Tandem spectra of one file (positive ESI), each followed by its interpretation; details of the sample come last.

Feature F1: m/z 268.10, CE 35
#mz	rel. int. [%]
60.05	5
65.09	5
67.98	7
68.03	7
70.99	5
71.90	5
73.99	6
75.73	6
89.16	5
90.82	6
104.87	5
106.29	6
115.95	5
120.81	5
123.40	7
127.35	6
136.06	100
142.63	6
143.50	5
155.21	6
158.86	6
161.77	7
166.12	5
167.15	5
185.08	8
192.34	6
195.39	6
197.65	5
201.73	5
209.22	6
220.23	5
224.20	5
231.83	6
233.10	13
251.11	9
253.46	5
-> Tentative composition C10H14N5O4+. This spectrum alone may not be enough to confirm it. Elutes at 14.2 min.
Structure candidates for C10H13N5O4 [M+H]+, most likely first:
Adenosine, Nc1ncnc2c1ncn2C1OC(CO)C(O)C1O (22%)
not listed (78%)

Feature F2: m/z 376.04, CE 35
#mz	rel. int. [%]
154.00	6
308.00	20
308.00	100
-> [M+H]+ of C15H16Cl3N3O2, probably Prochloraz, CCCN(CCOc1c(Cl)cc(Cl)cc1Cl)C(=O)n1ccnc1. Class: Phenol ethers. This scan alone may not settle the call. Elutes at 13.6 min.
Structure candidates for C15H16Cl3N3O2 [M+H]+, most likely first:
Prochloraz, CCCN(CCOc1c(Cl)cc(Cl)cc1Cl)C(=O)n1ccnc1 (88%)
not listed (12%)

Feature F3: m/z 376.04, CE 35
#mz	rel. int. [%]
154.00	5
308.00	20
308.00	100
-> [M+H]+ of C15H16Cl3N3O2, probably Prochloraz, CCCN(CCOc1c(Cl)cc(Cl)cc1Cl)C(=O)n1ccnc1. This scan alone may not settle the call. Elutes at 13.5 min.
Structure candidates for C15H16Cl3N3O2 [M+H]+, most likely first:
Prochloraz, CCCN(CCOc1c(Cl)cc(Cl)cc1Cl)C(=O)n1ccnc1 (88%)
not listed (12%)

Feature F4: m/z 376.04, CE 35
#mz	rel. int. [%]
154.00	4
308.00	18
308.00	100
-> [M+H]+ of C15H16Cl3N3O2, probably Prochloraz, CCCN(CCOc1c(Cl)cc(Cl)cc1Cl)C(=O)n1ccnc1. Class: Phenol ethers. This scan alone may not settle the call. Elutes at 13.5 min.
Structure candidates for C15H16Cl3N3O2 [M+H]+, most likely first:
Prochloraz, CCCN(CCOc1c(Cl)cc(Cl)cc1Cl)C(=O)n1ccnc1 (88%)
not listed (12%)

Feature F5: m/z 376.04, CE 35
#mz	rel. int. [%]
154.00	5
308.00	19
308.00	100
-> Prochloraz, CCCN(CCOc1c(Cl)cc(Cl)cc1Cl)C(=O)n1ccnc1; C15H16Cl3N3O2, [M+H]+. No standard was run. This scan alone may not settle the call. Elutes at 15.1 min.
Structure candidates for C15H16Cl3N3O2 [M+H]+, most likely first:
Prochloraz, CCCN(CCOc1c(Cl)cc(Cl)cc1Cl)C(=O)n1ccnc1 (91%)
not listed (9%)

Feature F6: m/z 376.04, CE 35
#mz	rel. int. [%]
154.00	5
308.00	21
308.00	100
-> Prochloraz, CCCN(CCOc1c(Cl)cc(Cl)cc1Cl)C(=O)n1ccnc1; C15H16Cl3N3O2, [M+H]+. No standard was run. This scan alone may not settle the call. Elutes at 14.6 min.
Structure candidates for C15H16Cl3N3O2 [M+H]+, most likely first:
Prochloraz, CCCN(CCOc1c(Cl)cc(Cl)cc1Cl)C(=O)n1ccnc1 (91%)
not listed (9%)

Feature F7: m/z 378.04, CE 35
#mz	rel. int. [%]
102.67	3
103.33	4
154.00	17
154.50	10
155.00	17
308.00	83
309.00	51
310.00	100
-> The ion is C15H17Cl3N3O2+. What was isolated is the M+2 isotope of that ion. Elutes at 13.7 min.

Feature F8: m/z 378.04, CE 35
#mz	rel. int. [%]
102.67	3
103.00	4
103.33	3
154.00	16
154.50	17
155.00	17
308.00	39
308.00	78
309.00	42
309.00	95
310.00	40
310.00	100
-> Tentative composition C15H17Cl3N3O2+. What was isolated is the M+2 isotope of that ion. Elutes at 14.7 min.

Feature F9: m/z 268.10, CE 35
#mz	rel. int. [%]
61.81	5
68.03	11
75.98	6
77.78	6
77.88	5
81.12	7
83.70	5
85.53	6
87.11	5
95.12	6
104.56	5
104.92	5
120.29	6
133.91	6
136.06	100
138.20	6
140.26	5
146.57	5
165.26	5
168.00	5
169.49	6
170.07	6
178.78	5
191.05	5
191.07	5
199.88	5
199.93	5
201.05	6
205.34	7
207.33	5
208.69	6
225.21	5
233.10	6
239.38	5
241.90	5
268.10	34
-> Tentative composition C10H14N5O4+. This spectrum alone may not be enough to confirm it. Elutes at 13.9 min.
Structure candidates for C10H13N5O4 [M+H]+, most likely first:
Adenosine, Nc1ncnc2c1ncn2C1OC(CO)C(O)C1O (37%)
5-[(6-aminopurin-9-yl)methyl]oxolane-2,3,4-triol, Nc1ncnc2c1ncn2CC1OC(O)C(O)C1O (3%)
not listed (60%)

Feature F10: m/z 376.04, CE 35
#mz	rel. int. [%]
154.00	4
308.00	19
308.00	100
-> Prochloraz, CCCN(CCOc1c(Cl)cc(Cl)cc1Cl)C(=O)n1ccnc1; C15H16Cl3N3O2, [M+H]+. No standard was run. This scan alone may not settle the call. Elutes at 14.5 min.
Structure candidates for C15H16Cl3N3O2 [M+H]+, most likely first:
Prochloraz, CCCN(CCOc1c(Cl)cc(Cl)cc1Cl)C(=O)n1ccnc1 (91%)
not listed (9%)

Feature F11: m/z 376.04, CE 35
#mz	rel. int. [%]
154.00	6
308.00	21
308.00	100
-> Prochloraz, CCCN(CCOc1c(Cl)cc(Cl)cc1Cl)C(=O)n1ccnc1; C15H16Cl3N3O2, [M+H]+. No standard was run. This scan alone may not settle the call. Elutes at 14.6 min.
Structure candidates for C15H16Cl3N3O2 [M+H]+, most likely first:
Prochloraz, CCCN(CCOc1c(Cl)cc(Cl)cc1Cl)C(=O)n1ccnc1 (91%)
not listed (9%)

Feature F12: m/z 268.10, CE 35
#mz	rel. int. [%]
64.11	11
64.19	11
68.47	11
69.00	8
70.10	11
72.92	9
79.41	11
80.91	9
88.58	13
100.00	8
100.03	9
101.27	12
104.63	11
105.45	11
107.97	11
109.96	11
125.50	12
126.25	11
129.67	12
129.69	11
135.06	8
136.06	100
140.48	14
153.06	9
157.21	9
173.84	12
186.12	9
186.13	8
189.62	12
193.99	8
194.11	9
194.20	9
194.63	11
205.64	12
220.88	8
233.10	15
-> Tentative composition C10H14N5O4+. This spectrum alone may not be enough to confirm it. Elutes at 13.9 min.

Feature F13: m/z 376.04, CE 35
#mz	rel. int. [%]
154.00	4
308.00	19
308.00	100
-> Prochloraz, CCCN(CCOc1c(Cl)cc(Cl)cc1Cl)C(=O)n1ccnc1; C15H16Cl3N3O2, [M+H]+. No standard was run. This scan alone may not settle the call. Elutes at 15.2 min.
Structure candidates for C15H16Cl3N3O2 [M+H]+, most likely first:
Prochloraz, CCCN(CCOc1c(Cl)cc(Cl)cc1Cl)C(=O)n1ccnc1 (91%)
not listed (9%)

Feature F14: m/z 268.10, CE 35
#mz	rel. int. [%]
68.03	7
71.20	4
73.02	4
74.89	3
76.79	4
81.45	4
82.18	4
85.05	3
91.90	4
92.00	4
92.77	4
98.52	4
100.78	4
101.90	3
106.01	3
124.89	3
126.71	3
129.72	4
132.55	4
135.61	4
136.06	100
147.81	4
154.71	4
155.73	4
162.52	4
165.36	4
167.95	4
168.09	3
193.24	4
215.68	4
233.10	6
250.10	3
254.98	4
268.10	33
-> Tentative composition C9H18NO8+. This spectrum alone may not be enough to confirm it. Elutes at 14.0 min.

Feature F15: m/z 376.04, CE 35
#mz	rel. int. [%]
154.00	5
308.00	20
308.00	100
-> Prochloraz, CCCN(CCOc1c(Cl)cc(Cl)cc1Cl)C(=O)n1ccnc1; C15H16Cl3N3O2, [M+H]+. No standard was run. This scan alone may not settle the call. Elutes at 15.2 min.
Structure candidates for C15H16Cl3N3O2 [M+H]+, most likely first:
Prochloraz, CCCN(CCOc1c(Cl)cc(Cl)cc1Cl)C(=O)n1ccnc1 (91%)
not listed (9%)

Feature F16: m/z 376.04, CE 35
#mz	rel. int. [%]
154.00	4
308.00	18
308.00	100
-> [M+H]+ of C15H16Cl3N3O2, probably Prochloraz, CCCN(CCOc1c(Cl)cc(Cl)cc1Cl)C(=O)n1ccnc1. Class: Phenol ethers. This scan alone may not settle the call. Elutes at 13.7 min.
Structure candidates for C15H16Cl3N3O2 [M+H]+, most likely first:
Prochloraz, CCCN(CCOc1c(Cl)cc(Cl)cc1Cl)C(=O)n1ccnc1 (88%)
not listed (12%)

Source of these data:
Study organism: Lotus japonicus
Instrument: LTQ-FT (Thermo Fisher Scientific)
This injection: ecotype: MG-20; organism: Lotus japonicus; tissue: stem
Study: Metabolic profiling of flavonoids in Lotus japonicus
